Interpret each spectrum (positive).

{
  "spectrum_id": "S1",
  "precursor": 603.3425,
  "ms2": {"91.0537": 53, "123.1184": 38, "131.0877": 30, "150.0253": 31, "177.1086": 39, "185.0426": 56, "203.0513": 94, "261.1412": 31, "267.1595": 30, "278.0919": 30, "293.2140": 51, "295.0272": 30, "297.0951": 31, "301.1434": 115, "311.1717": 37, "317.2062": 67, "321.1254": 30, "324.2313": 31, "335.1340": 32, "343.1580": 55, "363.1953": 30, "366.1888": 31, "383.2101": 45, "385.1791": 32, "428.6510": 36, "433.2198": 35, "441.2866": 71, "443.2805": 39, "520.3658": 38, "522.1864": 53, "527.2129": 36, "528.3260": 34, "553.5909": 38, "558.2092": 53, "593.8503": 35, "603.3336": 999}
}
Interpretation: Best ion formula, uncertain: C28H52NaO12+. Elutes at 9.1 min.

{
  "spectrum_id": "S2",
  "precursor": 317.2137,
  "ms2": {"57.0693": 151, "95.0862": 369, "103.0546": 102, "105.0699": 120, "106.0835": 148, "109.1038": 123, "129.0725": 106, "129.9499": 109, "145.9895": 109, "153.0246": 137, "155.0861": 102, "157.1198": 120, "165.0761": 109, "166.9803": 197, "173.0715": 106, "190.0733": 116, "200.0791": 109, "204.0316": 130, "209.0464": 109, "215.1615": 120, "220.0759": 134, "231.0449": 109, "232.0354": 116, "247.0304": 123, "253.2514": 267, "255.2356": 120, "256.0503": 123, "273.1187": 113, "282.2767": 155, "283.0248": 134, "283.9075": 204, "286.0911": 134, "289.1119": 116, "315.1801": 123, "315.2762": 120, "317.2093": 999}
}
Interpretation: Best ion formula, uncertain: C18H30NaO3+. This ion alone may not settle the call. Much of the strong signal is not assigned to this ion. Elutes at 9.1 min.

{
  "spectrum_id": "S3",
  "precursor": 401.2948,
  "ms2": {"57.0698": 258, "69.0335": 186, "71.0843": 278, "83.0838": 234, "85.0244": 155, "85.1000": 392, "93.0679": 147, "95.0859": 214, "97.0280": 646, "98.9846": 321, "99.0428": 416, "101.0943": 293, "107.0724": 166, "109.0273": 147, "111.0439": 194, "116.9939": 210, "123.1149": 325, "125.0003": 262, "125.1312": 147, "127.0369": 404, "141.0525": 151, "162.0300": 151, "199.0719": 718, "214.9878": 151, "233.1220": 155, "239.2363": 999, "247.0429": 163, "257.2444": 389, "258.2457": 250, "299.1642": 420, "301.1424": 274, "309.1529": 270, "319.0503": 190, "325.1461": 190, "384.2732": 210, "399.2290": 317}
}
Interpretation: Losses from the precursor: C6H10O5 to 239.2363. Small ions: 125.1312 C9H17+, 95.0859 C7H11+, 85.1000 C6H13+, 71.0843 C5H11+, 57.0698 C4H9+. Elutes at 9.1 min.

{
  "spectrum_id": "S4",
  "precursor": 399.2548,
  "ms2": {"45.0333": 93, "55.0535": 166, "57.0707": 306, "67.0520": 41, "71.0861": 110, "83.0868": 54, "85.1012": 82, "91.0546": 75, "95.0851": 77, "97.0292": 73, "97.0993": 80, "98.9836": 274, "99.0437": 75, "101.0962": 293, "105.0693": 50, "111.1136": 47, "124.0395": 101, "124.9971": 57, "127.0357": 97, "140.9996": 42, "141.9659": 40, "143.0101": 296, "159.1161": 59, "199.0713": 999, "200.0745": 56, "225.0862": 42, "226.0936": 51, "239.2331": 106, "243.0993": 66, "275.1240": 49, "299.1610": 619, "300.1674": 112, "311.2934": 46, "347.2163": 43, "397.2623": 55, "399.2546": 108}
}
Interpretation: Tentatively Tri(butoxyethyl)phosphate, CCCCOCCOP(=O)(OCCOCCCC)OCCOCCCC (C18H39O7P, [M+H]+). Class: Organic phosphoric acids and derivatives. (p = 0.58). Elutes at 9.2 min.
Ranked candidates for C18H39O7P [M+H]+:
- 0.58 Tri(butoxyethyl)phosphate, CCCCOCCOP(=O)(OCCOCCCC)OCCOCCCC
- 0.06 tris[1-(2-methylpropoxy)ethyl] phosphate, CC(C)COC(C)OP(=O)(OC(C)OCC(C)C)OC(C)OCC(C)C
- 0.04 tris(2-butan-2-yloxyethyl) phosphate, CCC(C)OCCOP(=O)(OCCOC(C)CC)OCCOC(C)CC
- 0.32 something else
Peak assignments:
- 299.1610 C12H28O6P+ (C6H12O lost)
- 275.1240 C9H24O7P+ (C9H16 lost)
- 243.0993 C8H20O6P+ (C10H20O lost)
- 199.0713 C6H16O5P+
- 159.1161 C12H15+
- 143.0101 C2H8O5P+
- 105.0693 C8H9+
- 101.0962 C6H13O+
- 99.0437 C5H7O2+
- 98.9836 H4O4P+
- 97.0292 C5H5O2+
- 95.0851 C7H11+
- 91.0546 C7H7+
- 85.1012 C6H13+
- 71.0861 C5H11+
- 57.0707 C4H9+
- 55.0535 C4H7+
- 45.0333 C2H5O+

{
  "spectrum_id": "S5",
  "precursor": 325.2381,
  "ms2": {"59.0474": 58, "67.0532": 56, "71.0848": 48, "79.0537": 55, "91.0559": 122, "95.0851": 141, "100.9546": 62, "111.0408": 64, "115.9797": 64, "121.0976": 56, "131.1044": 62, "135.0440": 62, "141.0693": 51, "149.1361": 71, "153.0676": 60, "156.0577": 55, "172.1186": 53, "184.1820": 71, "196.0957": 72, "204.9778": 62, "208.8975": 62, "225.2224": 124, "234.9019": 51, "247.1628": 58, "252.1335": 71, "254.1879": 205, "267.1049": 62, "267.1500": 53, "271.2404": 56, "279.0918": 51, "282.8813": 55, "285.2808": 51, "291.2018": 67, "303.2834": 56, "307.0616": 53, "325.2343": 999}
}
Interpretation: Ion formula C17H34NaO4+; adduct and structure open. This ion alone may not settle the call. Elutes at 9.5 min.

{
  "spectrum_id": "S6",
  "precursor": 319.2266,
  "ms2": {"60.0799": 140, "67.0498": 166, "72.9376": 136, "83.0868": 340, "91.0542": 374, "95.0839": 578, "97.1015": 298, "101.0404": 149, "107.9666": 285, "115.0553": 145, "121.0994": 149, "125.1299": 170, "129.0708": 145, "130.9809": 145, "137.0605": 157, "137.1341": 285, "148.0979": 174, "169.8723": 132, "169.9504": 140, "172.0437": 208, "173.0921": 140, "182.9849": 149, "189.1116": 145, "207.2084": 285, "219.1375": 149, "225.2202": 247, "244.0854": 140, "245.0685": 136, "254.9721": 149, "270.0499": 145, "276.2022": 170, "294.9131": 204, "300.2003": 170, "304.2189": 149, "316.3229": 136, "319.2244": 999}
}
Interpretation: Ion formula C18H32NaO3+; adduct and structure open. This ion alone may not settle the call. Elutes at 9.6 min.

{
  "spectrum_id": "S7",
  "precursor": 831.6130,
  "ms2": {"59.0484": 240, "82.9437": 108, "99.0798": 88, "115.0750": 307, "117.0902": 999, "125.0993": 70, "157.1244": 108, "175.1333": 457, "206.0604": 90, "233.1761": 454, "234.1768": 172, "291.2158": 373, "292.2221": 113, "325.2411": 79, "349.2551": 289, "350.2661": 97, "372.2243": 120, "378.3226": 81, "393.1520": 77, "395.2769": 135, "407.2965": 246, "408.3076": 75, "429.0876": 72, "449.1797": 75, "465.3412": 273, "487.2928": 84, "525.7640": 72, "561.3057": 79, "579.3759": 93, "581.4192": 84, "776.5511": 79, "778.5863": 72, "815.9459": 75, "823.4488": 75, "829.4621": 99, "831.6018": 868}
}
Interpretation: Best ion formula, uncertain: C42H87O15+. (p = 0.58). Elutes at 9.6 min.
Ranked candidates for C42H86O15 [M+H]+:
- 0.30 OCCCOCCCOCCCOCCCOCCCOCCCOCCCOCCCOCCCOCCCOCCCOCCCOCCCOCCCO
- 0.15 CC(O)COC(C)COC(C)COC(C)COC(C)COC(C)COC(C)COC(C)COC(C)COC(C)COC(C)COC(C)COC(C)COC(C)CO
- 0.55 something else
Peak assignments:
- 831.6018 C42H87O15+ (precursor)
- 465.3412 C24H49O8+
- 395.2769 C23H39O5+
- 291.2158 C15H31O5+
- 175.1333 C9H19O3+
- 117.0902 C6H13O2+
- 115.0750 C6H11O2+
- 99.0798 C6H11O+
- 59.0484 C3H7O+

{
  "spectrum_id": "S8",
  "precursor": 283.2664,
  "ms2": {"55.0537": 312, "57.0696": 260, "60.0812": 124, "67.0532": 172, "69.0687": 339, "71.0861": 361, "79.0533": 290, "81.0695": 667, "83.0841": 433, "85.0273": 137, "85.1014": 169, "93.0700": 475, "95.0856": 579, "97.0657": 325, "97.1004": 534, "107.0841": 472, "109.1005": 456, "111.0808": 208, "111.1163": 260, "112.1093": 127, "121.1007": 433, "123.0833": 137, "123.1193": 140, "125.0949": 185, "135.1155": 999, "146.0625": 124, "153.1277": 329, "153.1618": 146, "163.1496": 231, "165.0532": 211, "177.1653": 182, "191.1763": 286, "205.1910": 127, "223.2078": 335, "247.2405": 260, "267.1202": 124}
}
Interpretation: Tentatively the lipid FA 18:1 (C18H34O2, [M+H]+). (p = 0.56). Elutes at 9.7 min.
Peak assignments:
- 247.2405 C18H31+ (2 H2O lost)
- 153.1277 C10H17O+ (C8H18O lost)
- 135.1155 C10H15+ (C8H20O2 lost)
- 125.0949 C8H13O+ (C10H22O lost)
- 121.1007 C9H13+ (C9H22O2 lost)
- 111.1163 C8H15+ (C10H20O2 lost)
- 111.0808 C7H11O+ (C11H24O lost)
- 109.1005 C8H13+ (C10H22O2 lost)
- 97.1004 C7H13+ (C11H22O2 lost)
- 95.0856 C7H11+ (C11H24O2 lost)
- 93.0700 C7H9+ (C11H26O2 lost)
- 85.1014 C6H13+ (C12H22O2 lost)
- 85.0273 C4H5O2+ (C14H30 lost)
- 81.0695 C6H9+
- 79.0533 C6H7+
- 71.0861 C5H11+
- 69.0687 C5H9+
- 67.0532 C5H7+
- 57.0696 C4H9+
- 55.0537 C4H7+

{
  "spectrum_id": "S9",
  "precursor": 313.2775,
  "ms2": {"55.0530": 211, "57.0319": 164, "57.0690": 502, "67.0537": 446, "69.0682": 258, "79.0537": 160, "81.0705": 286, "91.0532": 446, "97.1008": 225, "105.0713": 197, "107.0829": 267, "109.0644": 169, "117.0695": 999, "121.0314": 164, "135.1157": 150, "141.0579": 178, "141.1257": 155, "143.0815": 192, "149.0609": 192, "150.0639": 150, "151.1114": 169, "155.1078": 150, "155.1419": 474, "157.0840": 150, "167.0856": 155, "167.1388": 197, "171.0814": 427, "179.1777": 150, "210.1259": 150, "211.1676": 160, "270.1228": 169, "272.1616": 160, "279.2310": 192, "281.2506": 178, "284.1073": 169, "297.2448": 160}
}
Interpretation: Best ion formula, uncertain: C19H37O3+. Elutes at 9.7 min.

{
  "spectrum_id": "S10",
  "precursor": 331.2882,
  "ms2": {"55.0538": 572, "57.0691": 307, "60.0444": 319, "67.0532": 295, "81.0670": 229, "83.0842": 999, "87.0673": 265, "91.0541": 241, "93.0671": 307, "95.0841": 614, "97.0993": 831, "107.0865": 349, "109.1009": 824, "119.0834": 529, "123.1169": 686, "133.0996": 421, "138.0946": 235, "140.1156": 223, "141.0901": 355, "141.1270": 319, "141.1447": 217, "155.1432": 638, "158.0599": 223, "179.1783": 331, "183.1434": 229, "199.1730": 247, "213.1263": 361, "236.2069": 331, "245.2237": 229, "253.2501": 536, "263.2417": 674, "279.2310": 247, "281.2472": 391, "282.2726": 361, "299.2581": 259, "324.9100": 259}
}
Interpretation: Losses from the precursor: CH4O to 299.2581. Small ions: 123.1169 C9H15+, 109.1009 C8H13+, 91.0541 C7H7+, 60.0444 C2H6NO+, 57.0691 C4H9+, 55.0538 C4H7+. Possible markers: 91.0541 (benzyl or tropylium). Elutes at 9.8 min.

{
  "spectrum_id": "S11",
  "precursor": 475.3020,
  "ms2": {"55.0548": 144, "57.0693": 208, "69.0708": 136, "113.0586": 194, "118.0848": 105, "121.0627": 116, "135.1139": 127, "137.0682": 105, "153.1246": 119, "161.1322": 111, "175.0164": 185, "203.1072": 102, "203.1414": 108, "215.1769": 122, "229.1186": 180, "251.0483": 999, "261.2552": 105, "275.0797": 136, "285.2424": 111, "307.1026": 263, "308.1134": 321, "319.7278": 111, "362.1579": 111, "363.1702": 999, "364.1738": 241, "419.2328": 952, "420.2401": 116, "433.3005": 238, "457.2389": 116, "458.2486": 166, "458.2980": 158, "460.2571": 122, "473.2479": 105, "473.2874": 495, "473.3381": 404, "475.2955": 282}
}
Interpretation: Best ion formula, uncertain: C28H44O4P+. Elutes at 9.8 min.

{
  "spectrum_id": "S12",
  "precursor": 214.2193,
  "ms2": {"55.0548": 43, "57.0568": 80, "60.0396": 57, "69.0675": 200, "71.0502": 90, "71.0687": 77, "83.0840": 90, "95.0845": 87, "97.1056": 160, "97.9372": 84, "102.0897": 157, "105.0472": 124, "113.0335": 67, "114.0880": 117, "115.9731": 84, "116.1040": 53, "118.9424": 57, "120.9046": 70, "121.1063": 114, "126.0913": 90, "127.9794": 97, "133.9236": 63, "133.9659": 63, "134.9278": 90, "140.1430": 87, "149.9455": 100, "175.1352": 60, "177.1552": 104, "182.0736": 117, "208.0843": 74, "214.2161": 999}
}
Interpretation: No confident match or formula. Elutes at 9.9 min.

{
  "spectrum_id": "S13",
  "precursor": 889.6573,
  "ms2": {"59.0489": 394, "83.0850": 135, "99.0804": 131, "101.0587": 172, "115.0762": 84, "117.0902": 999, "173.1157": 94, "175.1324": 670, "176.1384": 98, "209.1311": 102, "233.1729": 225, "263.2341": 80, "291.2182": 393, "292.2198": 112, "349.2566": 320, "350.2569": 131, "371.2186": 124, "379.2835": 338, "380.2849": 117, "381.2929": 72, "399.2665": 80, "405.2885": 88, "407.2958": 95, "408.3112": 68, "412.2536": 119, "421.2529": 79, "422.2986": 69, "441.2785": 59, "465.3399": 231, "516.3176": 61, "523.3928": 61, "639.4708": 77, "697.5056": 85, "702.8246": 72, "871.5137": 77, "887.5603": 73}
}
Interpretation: [M+H]+ of C45H92O16, probably CC(O)COC(C)COC(C)COC(C)COC(C)COC(C)COC(C)COC(C)COC(C)COC(C)COC(C)COC(C)COC(C)COC(C)COC(C)CO. (p = 0.71). Elutes at 9.9 min.
Ranked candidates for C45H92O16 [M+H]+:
- 0.71 CC(O)COC(C)COC(C)COC(C)COC(C)COC(C)COC(C)COC(C)COC(C)COC(C)COC(C)COC(C)COC(C)COC(C)COC(C)CO
- 0.29 something else
Peak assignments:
- 697.5056 C36H73O12+ (C9H20O4 lost)
- 639.4708 C33H67O11+
- 465.3399 C24H49O8+
- 441.2785 C31H37O2+
- 421.2529 C31H33O+
- 407.2958 C28H39O2+
- 399.2665 C29H35O+
- 379.2835 C23H39O4+
- 371.2186 C23H31O4+
- 349.2566 C18H37O6+
- 233.1729 C12H25O4+
- 209.1311 C16H17+
- 175.1324 C9H19O3+
- 173.1157 C9H17O3+
- 117.0902 C6H13O2+
- 115.0762 C6H11O2+
- 101.0587 C5H9O2+
- 99.0804 C6H11O+
- 83.0850 C6H11+
- 59.0489 C3H7O+

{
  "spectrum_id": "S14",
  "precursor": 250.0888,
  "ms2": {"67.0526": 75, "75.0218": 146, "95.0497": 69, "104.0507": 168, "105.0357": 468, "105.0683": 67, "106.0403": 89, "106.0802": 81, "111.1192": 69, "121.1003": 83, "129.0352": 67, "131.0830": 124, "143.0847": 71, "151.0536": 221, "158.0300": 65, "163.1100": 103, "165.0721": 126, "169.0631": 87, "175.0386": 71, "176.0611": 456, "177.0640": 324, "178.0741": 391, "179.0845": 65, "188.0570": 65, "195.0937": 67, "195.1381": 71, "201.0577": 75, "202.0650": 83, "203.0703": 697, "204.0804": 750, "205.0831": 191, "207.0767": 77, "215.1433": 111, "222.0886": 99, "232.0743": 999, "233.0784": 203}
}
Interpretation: Losses from the precursor: H2O to 232.0743, CH2O2 to 204.0804. Small ions: 143.0847 C11H11+, 121.1003 C9H13+, 95.0497 C6H7O+. Elutes at 10.1 min.

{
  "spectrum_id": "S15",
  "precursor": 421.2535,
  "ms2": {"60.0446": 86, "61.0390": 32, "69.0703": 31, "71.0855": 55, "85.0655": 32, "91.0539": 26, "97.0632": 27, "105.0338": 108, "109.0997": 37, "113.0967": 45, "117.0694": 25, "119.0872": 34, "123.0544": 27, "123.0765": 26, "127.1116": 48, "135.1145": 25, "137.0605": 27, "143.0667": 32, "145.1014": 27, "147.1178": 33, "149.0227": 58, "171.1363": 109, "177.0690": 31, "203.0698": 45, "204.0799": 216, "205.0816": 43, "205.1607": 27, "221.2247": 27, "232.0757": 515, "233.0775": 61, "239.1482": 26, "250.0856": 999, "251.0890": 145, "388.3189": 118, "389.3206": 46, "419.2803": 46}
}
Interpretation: Small ions: 71.0855 C5H11+, 60.0446 C2H6NO+. Elutes at 10.1 min.

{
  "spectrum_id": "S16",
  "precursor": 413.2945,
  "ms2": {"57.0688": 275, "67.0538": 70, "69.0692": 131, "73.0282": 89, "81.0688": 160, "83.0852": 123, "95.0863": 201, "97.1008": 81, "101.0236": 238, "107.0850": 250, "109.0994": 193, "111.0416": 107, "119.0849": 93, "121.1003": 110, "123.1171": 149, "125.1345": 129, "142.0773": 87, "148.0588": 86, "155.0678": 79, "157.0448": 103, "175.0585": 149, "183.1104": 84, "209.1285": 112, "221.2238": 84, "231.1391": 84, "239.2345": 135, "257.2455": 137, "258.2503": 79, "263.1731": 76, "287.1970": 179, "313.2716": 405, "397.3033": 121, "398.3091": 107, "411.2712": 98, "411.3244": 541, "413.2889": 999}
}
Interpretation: Small ions: 123.1171 C9H15+, 121.1003 C9H13+, 119.0849 C9H11+, 107.0850 C8H11+, 101.0236 C4H5O3+, 97.1008 C7H13+, 95.0863 C7H11+, 83.0852 C6H11+, 73.0282 C3H5O2+, 69.0692 C5H9+, 67.0538 C5H7+, 57.0688 C4H9+. Elutes at 10.3 min.

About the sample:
MS platform: Xevo G2 Q-Tof
Run type: medium control
Project: Stachybotrys at
Keywords: spirolactans
